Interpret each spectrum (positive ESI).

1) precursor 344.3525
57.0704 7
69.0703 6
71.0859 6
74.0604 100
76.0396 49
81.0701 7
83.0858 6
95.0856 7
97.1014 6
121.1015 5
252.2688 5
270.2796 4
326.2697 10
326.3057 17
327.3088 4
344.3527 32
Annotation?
Tentative composition C21H46NO2+. (p = 0.51). tR 349 s.
Fragment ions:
m/z 57.0704 C4H9+
m/z 69.0703 C5H9+
m/z 71.0859 C5H11+
m/z 74.0604 C3H8NO+
m/z 76.0396 C2H6NO2+
m/z 81.0701 C6H9+
m/z 83.0858 C6H11+
m/z 95.0856 C7H11+
m/z 97.1014 C7H13+
m/z 121.1015 C9H13+
m/z 270.2796 C17H36NO+
m/z 344.3527 precursor

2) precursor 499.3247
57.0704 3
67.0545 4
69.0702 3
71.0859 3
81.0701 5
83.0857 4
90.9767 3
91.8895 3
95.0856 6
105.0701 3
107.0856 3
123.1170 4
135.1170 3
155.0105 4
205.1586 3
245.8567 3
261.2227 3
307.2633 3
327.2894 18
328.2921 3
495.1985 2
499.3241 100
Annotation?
Small ions: 135.1170 C10H15+, 123.1170 C9H15+, 107.0856 C8H11+, 105.0701 C8H9+, 95.0856 C7H11+, 83.0857 C6H11+, 81.0701 C6H9+, 71.0859 C5H11+, 69.0702 C5H9+, 67.0545 C5H7+, 57.0704 C4H9+. Formula candidates: C25H48NaO8+ 0.27. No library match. tR 363 s.

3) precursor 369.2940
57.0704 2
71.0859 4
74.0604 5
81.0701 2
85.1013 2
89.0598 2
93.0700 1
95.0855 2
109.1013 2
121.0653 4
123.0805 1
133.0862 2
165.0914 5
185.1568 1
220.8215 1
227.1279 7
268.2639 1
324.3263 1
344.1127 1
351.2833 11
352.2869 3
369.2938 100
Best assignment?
Mass differences fit H2O to 351.2833. Small ions: 165.0914 C10H13O2+, 133.0862 C6H13O3+, 123.0805 C8H11O+, 121.0653 C8H9O+, 109.1013 C8H13+, 95.0855 C7H11+, 93.0700 C7H9+, 89.0598 C4H9O2+, 85.1013 C6H13+, 81.0701 C6H9+, 74.0604 C3H8NO+, 71.0859 C5H11+, 57.0704 C4H9+. Possible markers: 133.0862 (polyethylene glycol unit), 89.0598 (polyethylene glycol unit). Formula: undetermined. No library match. tR 352 s.

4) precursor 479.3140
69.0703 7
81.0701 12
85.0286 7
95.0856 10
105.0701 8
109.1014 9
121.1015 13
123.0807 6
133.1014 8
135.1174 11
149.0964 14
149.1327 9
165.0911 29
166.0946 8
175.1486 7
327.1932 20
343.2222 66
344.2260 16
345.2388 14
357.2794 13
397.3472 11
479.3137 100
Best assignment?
Small ions: 149.1327 C11H17+, 149.0964 C10H13O+, 135.1174 C10H15+, 133.1014 C10H13+, 123.0807 C8H11O+, 121.1015 C9H13+, 109.1014 C8H13+, 105.0701 C8H9+, 95.0856 C7H11+, 85.0286 C4H5O2+, 81.0701 C6H9+, 69.0703 C5H9+. Formula: undetermined. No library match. tR 375 s.

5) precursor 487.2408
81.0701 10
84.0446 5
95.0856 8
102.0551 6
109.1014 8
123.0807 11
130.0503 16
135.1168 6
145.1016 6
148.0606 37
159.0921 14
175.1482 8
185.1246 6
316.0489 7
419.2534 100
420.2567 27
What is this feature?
Small ions: 159.0921 C10H11N2+, 148.0606 C5H10NO4+, 145.1016 C11H13+, 135.1168 C10H15+, 130.0503 C5H8NO3+, 123.0807 C8H11O+, 109.1014 C8H13+, 102.0551 C4H8NO2+, 95.0856 C7H11+, 84.0446 C4H6NO+, 81.0701 C6H9+. Formula: undetermined. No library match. tR 374 s.

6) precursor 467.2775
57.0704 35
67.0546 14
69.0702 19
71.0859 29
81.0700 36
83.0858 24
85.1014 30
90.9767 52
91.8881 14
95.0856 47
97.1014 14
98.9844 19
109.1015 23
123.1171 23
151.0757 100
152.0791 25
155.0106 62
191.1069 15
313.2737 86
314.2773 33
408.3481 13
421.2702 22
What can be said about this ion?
Small ions: 123.1171 C9H15+, 109.1015 C8H13+, 97.1014 C7H13+, 95.0856 C7H11+, 85.1014 C6H13+, 83.0858 C6H11+, 81.0700 C6H9+, 71.0859 C5H11+, 69.0702 C5H9+, 67.0546 C5H7+, 57.0704 C4H9+. Formula candidates: C22H44O8P+ 0.49; C27H40NaO5+ 0.11. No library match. tR 346 s.

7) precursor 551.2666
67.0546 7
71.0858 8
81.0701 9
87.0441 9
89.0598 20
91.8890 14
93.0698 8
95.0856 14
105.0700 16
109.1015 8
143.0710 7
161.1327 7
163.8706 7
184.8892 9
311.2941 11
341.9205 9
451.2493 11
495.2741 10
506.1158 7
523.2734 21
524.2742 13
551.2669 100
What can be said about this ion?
Mass differences fit CO to 523.2734. Small ions: 161.1327 C12H17+, 143.0710 C7H11O3+, 109.1015 C8H13+, 105.0700 C8H9+, 95.0856 C7H11+, 93.0698 C7H9+, 89.0598 C4H9O2+, 87.0441 C4H7O2+, 81.0701 C6H9+, 71.0858 C5H11+, 67.0546 C5H7+. Possible markers: 89.0598 (polyethylene glycol unit). Formula candidates: C29H43O8S+ 0.09. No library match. tR 373 s.

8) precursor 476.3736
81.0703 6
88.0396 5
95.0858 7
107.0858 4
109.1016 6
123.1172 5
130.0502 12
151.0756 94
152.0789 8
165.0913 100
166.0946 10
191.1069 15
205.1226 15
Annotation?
Tentative composition C29H50NO4+. Likely class: Prenol lipids. (p = 0.87). tR 368 s.
Fragment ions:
m/z 81.0703 C6H9+
m/z 88.0396 C3H6NO2+
m/z 95.0858 C7H11+
m/z 107.0858 C8H11+
m/z 109.1016 C8H13+
m/z 123.1172 C9H15+
m/z 130.0502 C5H8NO3+
m/z 151.0756 C9H11O2+
m/z 165.0913 C10H13O2+
m/z 191.1069 C12H15O2+
m/z 205.1226 C13H17O2+

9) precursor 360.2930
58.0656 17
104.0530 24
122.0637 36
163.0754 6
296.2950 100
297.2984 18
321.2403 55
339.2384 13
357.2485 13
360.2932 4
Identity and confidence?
C20H42NO2S+; most likely C20H41NO2S as [M+H]+. No structure assigned. A better scan would help confirm this. (p = 0.80). tR 366 s.
Fragment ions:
m/z 58.0656 C3H8N+
m/z 104.0530 C4H10NS+
m/z 122.0637 C4H12NOS+
m/z 296.2950 C19H38NO+
m/z 360.2932 precursor

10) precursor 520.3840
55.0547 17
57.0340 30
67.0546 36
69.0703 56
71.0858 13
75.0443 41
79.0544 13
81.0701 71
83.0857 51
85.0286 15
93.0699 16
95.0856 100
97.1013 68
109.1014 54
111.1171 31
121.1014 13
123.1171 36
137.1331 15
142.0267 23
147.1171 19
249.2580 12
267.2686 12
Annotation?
Formula candidates: C27H54NO8+ 0.77. Under C27H54NO8+: assigned ions: 267.2686 C18H35O+, 249.2580 C18H33+, 147.1171 C11H15+, 137.1331 C10H17+, 123.1171 C9H15+, 121.1014 C9H13+, 111.1171 C8H15+, 109.1014 C8H13+, 97.1013 C7H13+, 95.0856 C7H11+, 93.0699 C7H9+, 85.0286 C4H5O2+, 83.0857 C6H11+, 81.0701 C6H9+, 79.0544 C6H7+, 75.0443 C3H7O2+, 71.0858 C5H11+, 69.0703 C5H9+, 67.0546 C5H7+, 57.0340 C3H5O+, 55.0547 C4H7+. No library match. tR 371 s.

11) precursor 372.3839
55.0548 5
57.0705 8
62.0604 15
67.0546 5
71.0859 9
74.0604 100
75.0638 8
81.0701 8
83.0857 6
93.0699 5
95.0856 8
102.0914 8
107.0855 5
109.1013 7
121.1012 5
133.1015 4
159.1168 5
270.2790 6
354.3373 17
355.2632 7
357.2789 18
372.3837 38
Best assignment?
Formula candidates: C23H50NO2+ 0.72. Top candidate: [M+H]+ of C23H49NO2. Under C23H50NO2+: main product ions: 270.2790 C17H36NO+, 121.1012 C9H13+, 109.1013 C8H13+, 107.0855 C8H11+, 102.0914 C5H12NO+, 95.0856 C7H11+, 93.0699 C7H9+, 83.0857 C6H11+, 81.0701 C6H9+, 74.0604 C3H8NO+, 71.0859 C5H11+, 67.0546 C5H7+, 62.0604 C2H8NO+, 57.0705 C4H9+, 55.0548 C4H7+. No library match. tR 372 s.

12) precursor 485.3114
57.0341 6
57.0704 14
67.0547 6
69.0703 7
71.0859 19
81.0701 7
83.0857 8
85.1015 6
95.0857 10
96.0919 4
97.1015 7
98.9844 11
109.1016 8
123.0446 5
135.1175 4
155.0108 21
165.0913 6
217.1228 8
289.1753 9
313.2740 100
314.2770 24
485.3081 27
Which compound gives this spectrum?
Tentative composition C26H45O8+. The call may need more than this one scan. (p = 0.52). tR 341 s.
Fragment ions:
m/z 57.0341 C3H5O+
m/z 57.0704 C4H9+
m/z 67.0547 C5H7+
m/z 69.0703 C5H9+
m/z 71.0859 C5H11+
m/z 81.0701 C6H9+
m/z 83.0857 C6H11+
m/z 85.1015 C6H13+
m/z 95.0857 C7H11+
m/z 97.1015 C7H13+
m/z 109.1016 C8H13+
m/z 123.0446 C7H7O2+
m/z 135.1175 C10H15+
m/z 165.0913 C10H13O2+
m/z 217.1228 C14H17O2+
m/z 313.2740 C19H37O3+
m/z 485.3081 precursor

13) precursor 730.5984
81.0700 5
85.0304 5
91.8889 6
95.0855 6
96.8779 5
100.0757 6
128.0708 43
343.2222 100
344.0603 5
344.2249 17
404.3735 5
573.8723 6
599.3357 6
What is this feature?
Small ions: 128.0708 C6H10NO2+, 100.0757 C5H10NO+, 95.0855 C7H11+. Formula: undetermined. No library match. tR 367 s.

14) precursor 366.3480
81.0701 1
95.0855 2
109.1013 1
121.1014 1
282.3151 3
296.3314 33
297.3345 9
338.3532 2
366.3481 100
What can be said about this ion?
Small ions: 95.0855 C7H11+. Formula candidates: C22H44N3O+ 0.36. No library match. tR 356 s.

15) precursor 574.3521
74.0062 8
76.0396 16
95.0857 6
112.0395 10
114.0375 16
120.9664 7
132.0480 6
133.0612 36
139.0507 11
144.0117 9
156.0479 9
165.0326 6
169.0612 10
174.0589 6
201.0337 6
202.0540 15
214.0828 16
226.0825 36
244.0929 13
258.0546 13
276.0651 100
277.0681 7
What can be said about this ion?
Small ions: 169.0612 C7H9N2O3+, 139.0507 C6H7N2O2+, 112.0395 C5H6NO2+, 95.0857 C7H11+, 76.0396 C2H6NO2+. Formula candidates: C28H52N3O7S+ 0.08. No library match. tR 374 s.

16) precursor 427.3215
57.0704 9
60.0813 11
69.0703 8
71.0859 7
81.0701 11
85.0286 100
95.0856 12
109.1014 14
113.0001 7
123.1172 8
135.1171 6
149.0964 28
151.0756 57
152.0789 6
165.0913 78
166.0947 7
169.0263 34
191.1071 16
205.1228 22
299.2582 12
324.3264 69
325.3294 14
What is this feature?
C28H43O3+; most likely C28H42O3 as [M+H]+. No structure assigned. Likely class: Prenol lipids. (p = 0.77). tR 354 s.
Fragment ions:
m/z 57.0704 C4H9+
m/z 69.0703 C5H9+
m/z 71.0859 C5H11+
m/z 81.0701 C6H9+
m/z 85.0286 C4H5O2+
m/z 95.0856 C7H11+
m/z 109.1014 C8H13+
m/z 123.1172 C9H15+
m/z 135.1171 C10H15+
m/z 149.0964 C10H13O+
m/z 151.0756 C9H11O2+
m/z 165.0913 C10H13O2+
m/z 191.1071 C12H15O2+
m/z 205.1228 C13H17O2+
m/z 299.2582 C18H35O3+

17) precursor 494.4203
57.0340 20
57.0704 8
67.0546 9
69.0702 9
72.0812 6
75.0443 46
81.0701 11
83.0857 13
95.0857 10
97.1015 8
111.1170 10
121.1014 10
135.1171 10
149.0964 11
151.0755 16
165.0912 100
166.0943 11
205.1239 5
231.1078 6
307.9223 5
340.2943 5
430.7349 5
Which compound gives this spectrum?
Formula candidates: C30H56NO4+ 0.86. Under C30H56NO4+: assigned ions: 165.0912 C10H13O2+, 151.0755 C9H11O2+, 149.0964 C10H13O+, 135.1171 C10H15+, 121.1014 C9H13+, 111.1170 C8H15+, 97.1015 C7H13+, 95.0857 C7H11+, 83.0857 C6H11+, 81.0701 C6H9+, 75.0443 C3H7O2+, 72.0812 C4H10N+, 69.0702 C5H9+, 67.0546 C5H7+, 57.0704 C4H9+, 57.0340 C3H5O+. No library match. tR 355 s.

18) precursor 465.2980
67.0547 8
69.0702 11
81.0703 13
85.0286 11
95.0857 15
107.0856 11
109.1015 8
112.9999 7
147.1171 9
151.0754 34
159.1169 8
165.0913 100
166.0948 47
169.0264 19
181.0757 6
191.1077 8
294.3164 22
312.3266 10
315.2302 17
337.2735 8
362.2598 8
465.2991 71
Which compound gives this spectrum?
Tentative composition C28H42NaO4+. This ion alone may not settle the call. (p = 0.63). tR 362 s.
Fragment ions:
m/z 67.0547 C5H7+
m/z 69.0702 C5H9+
m/z 81.0703 C6H9+
m/z 85.0286 C4H5O2+
m/z 95.0857 C7H11+
m/z 107.0856 C8H11+
m/z 109.1015 C8H13+
m/z 147.1171 C11H15+
m/z 151.0754 C9H11O2+
m/z 159.1169 C12H15+
m/z 165.0913 C10H13O2+
m/z 169.0264 C9H6NaO2+
m/z 191.1077 C12H15O2+
m/z 315.2302 C19H32NaO2+
m/z 337.2735 C21H37O3+
m/z 465.2991 precursor

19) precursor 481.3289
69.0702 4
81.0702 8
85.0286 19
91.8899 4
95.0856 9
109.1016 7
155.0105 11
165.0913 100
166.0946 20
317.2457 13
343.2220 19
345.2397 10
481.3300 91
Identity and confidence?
Tentative composition C29H46NaO4+. (p = 0.66). tR 368 s.
Fragment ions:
m/z 69.0702 C5H9+
m/z 81.0702 C6H9+
m/z 85.0286 C4H5O2+
m/z 95.0856 C7H11+
m/z 109.1016 C8H13+
m/z 165.0913 C10H13O2+
m/z 317.2457 C19H34NaO2+
m/z 345.2397 C20H34NaO3+
m/z 481.3300 precursor

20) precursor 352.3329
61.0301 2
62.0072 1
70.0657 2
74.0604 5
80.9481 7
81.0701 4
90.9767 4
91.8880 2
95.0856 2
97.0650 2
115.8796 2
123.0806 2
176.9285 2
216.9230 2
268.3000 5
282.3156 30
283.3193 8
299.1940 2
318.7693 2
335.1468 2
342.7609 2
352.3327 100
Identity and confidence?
Small ions: 123.0806 C8H11O+, 97.0650 C6H9O+, 95.0856 C7H11+, 81.0701 C6H9+, 74.0604 C3H8NO+, 70.0657 C4H8N+. Formula candidates: C21H42N3O+ 0.17. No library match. tR 340 s.

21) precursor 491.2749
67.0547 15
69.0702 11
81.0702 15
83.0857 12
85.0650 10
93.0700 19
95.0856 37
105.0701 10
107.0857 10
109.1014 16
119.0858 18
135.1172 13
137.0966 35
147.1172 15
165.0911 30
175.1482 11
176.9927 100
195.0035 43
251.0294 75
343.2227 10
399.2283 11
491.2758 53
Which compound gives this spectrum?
Probably LPG O-16:1, C22H45O8P, as [M+Na]+. This ion alone may not settle the call. (p = 0.85). tR 360 s.
Fragment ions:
m/z 67.0547 C5H7+
m/z 69.0702 C5H9+
m/z 81.0702 C6H9+
m/z 83.0857 C6H11+
m/z 85.0650 C5H9O+
m/z 93.0700 C7H9+
m/z 95.0856 C7H11+
m/z 105.0701 C8H9+
m/z 107.0857 C8H11+
m/z 109.1014 C8H13+
m/z 119.0858 C9H11+
m/z 135.1172 C10H15+
m/z 137.0966 C9H13O+
m/z 147.1172 C11H15+
m/z 165.0911 C10H13O2+
m/z 175.1482 C13H19+
m/z 176.9927 C3H7NaO5P+
m/z 195.0035 C3H9NaO6P+
m/z 251.0294 C6H13NaO7P+
m/z 399.2283 C19H37NaO5P+
m/z 491.2758 precursor

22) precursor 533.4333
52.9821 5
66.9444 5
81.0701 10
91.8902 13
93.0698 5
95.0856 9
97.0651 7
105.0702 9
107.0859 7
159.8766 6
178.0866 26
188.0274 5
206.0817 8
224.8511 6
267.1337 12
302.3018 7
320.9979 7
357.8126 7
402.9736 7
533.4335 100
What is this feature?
Small ions: 107.0859 C8H11+, 105.0702 C8H9+, 97.0651 C6H9O+, 95.0856 C7H11+, 93.0698 C7H9+, 81.0701 C6H9+. Formula: undetermined. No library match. tR 346 s.

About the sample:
Organism or sample type: Homo sapiens
MS platform: Q Exactive
Preparation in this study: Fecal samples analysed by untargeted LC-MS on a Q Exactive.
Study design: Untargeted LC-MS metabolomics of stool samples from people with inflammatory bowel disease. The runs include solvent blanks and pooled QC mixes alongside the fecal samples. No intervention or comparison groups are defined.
Material: feces
Clinical group: inflammatory bowel disease
Data set: IBD Stool Samples Metabolomics
Tags: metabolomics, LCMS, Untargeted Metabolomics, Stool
